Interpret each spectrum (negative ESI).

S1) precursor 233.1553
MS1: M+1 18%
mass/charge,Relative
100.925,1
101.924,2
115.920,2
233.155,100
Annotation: Likely inorganic or metal-containing ion. This scan alone may not settle the call. Observed at 33.8 min. CE 30.

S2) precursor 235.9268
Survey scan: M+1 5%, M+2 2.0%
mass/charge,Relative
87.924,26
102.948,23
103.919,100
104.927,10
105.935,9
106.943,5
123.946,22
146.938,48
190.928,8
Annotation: Likely inorganic or metal-containing ion. Observed at 33.9 min. CE 30.

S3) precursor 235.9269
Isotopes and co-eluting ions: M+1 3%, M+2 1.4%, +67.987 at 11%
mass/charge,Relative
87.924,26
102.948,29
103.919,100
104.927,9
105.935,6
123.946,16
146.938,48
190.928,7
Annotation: Likely inorganic or metal-containing ion. Observed at 36.1 min. CE 30.

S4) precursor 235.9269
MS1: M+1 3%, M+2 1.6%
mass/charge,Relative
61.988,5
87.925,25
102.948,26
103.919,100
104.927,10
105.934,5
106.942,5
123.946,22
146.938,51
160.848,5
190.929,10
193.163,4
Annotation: Likely inorganic or metal-containing ion. Observed at 36.9 min. CE 30.

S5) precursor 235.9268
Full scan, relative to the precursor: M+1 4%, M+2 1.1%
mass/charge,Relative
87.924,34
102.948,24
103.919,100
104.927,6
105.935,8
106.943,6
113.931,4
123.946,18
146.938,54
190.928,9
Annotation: Likely inorganic or metal-containing ion. Observed at 33.1 min. CE 30.

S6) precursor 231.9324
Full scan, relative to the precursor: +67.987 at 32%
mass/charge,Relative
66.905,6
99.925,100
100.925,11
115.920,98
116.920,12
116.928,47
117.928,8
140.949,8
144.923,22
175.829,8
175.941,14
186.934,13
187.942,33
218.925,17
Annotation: Likely inorganic or metal-containing ion. Observed at 38.6 min. CE 30.

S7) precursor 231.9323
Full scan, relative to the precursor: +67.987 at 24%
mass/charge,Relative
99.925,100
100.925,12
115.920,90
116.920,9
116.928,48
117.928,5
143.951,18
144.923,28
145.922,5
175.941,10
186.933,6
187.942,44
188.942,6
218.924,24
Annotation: Likely inorganic or metal-containing ion. Observed at 34.9 min. CE 30.

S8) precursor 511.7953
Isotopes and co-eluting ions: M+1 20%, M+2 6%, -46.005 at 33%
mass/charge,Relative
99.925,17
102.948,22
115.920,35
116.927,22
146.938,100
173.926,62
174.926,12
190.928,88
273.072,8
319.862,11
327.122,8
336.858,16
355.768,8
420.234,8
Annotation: Likely inorganic or metal-containing ion. Observed at 35.1 min. CE 30.

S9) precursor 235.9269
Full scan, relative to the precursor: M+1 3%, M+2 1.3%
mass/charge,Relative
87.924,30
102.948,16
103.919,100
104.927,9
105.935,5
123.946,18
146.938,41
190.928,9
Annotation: Likely inorganic or metal-containing ion. Observed at 37.7 min. CE 30.

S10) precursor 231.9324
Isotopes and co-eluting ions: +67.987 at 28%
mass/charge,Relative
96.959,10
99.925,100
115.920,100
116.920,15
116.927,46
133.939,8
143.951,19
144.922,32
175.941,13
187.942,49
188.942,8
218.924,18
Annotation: Likely inorganic or metal-containing ion. Observed at 36.1 min. CE 30.

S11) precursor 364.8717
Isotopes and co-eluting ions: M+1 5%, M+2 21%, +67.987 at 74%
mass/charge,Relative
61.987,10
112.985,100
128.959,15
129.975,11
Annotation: Likely inorganic or metal-containing ion. Observed at 38.2 min. CE 30.

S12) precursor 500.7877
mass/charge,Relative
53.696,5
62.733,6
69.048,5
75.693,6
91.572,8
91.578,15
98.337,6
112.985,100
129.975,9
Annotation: Likely inorganic or metal-containing ion. This scan alone may not settle the call. Observed at 38.0 min. CE 30.

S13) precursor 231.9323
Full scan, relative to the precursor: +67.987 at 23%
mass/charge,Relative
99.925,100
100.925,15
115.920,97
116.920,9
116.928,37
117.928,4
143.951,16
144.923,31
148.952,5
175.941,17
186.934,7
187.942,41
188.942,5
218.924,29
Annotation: Likely inorganic or metal-containing ion. Observed at 37.1 min. CE 30.

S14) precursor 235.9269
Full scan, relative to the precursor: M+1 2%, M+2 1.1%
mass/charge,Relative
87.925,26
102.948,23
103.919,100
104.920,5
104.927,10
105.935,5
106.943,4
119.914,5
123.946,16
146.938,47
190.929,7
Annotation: Likely inorganic or metal-containing ion. Observed at 39.6 min. CE 30.

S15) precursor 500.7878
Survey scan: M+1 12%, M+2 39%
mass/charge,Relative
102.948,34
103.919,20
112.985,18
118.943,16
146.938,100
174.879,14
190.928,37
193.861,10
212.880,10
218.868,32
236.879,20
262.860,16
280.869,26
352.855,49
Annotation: Likely inorganic or metal-containing ion. Observed at 35.1 min. CE 30.

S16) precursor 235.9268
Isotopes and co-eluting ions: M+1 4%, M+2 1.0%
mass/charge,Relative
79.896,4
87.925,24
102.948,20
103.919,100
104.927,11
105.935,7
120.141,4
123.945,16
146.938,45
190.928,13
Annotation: Likely inorganic or metal-containing ion. Observed at 35.0 min. CE 30.

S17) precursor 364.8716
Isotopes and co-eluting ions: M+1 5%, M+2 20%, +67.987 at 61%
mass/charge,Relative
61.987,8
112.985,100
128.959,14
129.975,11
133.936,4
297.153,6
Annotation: Likely inorganic or metal-containing ion. Observed at 33.7 min. CE 30.

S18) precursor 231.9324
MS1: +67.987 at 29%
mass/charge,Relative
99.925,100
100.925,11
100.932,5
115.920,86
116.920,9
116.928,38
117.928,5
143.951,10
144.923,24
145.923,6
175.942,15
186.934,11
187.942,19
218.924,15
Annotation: Likely inorganic or metal-containing ion. Observed at 36.6 min. CE 30.

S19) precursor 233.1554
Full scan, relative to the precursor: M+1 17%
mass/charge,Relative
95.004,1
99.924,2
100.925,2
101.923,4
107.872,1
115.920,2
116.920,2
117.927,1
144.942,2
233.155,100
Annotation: Likely inorganic or metal-containing ion. Observed at 34.9 min. CE 30.

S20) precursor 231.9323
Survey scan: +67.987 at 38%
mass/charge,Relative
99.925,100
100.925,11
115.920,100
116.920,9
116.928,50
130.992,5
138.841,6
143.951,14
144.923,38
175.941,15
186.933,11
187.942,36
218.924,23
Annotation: Likely inorganic or metal-containing ion. Observed at 39.5 min. CE 30.

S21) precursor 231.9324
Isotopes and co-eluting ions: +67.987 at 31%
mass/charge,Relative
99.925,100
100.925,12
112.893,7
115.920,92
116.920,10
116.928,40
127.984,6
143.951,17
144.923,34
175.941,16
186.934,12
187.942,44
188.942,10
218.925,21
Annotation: Likely inorganic or metal-containing ion. Observed at 38.0 min. CE 30.

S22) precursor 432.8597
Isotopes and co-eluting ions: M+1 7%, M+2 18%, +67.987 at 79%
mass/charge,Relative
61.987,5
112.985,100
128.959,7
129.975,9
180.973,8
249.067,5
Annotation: Likely inorganic or metal-containing ion. Observed at 39.7 min. CE 30.

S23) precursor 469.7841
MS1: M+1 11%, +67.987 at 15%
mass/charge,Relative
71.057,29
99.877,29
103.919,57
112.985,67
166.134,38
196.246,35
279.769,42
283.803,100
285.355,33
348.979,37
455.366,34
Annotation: Likely inorganic or metal-containing ion. Observed at 35.1 min. CE 30.

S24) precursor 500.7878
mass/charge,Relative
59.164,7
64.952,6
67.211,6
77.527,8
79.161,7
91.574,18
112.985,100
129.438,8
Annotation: Likely inorganic or metal-containing ion. This scan alone may not settle the call. The spectrum may be mixed. Observed at 34.3 min. CE 30.

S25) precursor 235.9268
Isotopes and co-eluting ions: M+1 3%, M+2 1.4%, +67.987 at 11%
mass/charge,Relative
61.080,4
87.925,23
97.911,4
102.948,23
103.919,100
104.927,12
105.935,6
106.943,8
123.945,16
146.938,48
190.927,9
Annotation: Likely inorganic or metal-containing ion. Observed at 38.5 min. CE 30.

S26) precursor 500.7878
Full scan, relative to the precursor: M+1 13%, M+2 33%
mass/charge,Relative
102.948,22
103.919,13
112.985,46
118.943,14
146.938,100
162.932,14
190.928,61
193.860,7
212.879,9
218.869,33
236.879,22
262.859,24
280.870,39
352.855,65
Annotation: Likely inorganic or metal-containing ion. Observed at 36.6 min. CE 30.

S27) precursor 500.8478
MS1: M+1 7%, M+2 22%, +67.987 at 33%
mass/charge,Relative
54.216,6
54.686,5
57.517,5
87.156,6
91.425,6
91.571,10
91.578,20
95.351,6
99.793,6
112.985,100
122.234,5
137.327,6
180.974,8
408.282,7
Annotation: Likely inorganic or metal-containing ion. This scan alone may not settle the call. Observed at 37.9 min. CE 30.

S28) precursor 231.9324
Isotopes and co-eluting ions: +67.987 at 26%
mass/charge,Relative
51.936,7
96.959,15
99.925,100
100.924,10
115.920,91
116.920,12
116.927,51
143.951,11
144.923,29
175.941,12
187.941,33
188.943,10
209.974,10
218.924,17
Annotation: Likely inorganic or metal-containing ion. Observed at 35.3 min. CE 30.

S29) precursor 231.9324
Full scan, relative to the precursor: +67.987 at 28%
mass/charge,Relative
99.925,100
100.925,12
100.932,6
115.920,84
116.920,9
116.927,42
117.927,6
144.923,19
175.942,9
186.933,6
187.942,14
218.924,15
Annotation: Likely inorganic or metal-containing ion. Observed at 33.6 min. CE 30.

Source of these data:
Species named by the depositors: Reticulitermes speratus
Acquired on: Q Exactive
This injection: tissue: King food; isolate: KF_MT548; organism: Reticulitermes speratus
